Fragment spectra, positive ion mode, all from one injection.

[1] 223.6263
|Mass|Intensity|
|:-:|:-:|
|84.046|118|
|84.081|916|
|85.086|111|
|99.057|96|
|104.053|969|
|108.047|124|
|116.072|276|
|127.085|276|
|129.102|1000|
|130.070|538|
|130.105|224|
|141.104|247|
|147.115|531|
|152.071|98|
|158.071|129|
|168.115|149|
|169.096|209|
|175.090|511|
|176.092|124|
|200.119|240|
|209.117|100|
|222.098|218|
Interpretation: Unassigned. RT 0.5 min.

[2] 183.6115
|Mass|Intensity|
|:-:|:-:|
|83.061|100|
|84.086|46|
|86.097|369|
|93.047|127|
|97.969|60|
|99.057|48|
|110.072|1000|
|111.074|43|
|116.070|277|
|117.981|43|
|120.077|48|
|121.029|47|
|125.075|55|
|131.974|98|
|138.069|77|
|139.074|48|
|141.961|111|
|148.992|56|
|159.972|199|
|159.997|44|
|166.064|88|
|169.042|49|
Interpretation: Not annotated. RT 0.5 min.

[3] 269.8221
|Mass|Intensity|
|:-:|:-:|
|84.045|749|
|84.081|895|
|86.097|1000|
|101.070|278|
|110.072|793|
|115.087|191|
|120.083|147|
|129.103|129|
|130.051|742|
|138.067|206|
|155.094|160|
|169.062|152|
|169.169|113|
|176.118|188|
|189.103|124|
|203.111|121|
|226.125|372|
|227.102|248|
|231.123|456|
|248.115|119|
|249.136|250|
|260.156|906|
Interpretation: Unassigned. RT 0.6 min.

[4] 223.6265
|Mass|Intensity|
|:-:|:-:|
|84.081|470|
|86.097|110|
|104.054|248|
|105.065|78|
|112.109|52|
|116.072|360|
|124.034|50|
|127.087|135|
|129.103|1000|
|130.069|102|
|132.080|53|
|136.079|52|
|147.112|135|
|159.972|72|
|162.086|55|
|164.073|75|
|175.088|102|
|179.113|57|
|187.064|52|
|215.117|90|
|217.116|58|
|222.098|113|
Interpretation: No confident match or formula. RT 0.6 min.

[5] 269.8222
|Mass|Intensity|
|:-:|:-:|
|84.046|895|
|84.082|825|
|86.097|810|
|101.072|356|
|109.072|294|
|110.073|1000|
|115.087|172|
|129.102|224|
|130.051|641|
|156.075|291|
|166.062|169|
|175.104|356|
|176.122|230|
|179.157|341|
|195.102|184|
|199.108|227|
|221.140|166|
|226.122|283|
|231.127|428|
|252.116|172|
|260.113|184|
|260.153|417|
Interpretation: No confident match or formula. RT 0.6 min.

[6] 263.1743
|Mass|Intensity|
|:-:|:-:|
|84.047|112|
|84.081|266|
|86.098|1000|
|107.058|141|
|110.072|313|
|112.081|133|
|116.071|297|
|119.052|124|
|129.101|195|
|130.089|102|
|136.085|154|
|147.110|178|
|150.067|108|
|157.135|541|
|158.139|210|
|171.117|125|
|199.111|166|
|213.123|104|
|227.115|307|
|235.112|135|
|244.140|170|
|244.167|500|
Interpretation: Small ions: 116.071 C5H10NO2+, 86.098 C5H12N+, 84.081 C5H10N+. RT 0.6 min.

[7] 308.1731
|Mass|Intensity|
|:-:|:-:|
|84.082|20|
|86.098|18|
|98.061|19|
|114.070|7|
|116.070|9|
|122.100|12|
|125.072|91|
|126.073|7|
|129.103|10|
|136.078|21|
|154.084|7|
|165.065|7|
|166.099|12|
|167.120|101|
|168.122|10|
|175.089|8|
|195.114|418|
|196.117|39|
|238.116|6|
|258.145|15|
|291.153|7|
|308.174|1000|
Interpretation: Ion formula probably C14H22N5O3+. Another ion of the same compound would help confirm this. RT 0.6 min.

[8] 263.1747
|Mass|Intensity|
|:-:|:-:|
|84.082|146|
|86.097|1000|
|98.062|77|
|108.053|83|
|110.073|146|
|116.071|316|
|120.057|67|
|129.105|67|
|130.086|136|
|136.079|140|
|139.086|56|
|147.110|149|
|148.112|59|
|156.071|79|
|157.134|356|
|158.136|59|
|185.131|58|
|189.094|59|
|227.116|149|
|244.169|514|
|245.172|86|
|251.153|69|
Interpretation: Small ions: 116.071 C5H10NO2+, 86.097 C5H12N+, 84.082 C5H10N+. RT 0.6 min.

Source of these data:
Species named by the depositors: Escherichia coli
MS platform: maXis 4G
Preparation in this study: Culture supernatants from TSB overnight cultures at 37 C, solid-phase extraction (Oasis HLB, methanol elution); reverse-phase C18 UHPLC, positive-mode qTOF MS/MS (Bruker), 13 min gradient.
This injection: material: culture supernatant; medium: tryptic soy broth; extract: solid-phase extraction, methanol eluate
Data set: AMG Bloom Attack
Repository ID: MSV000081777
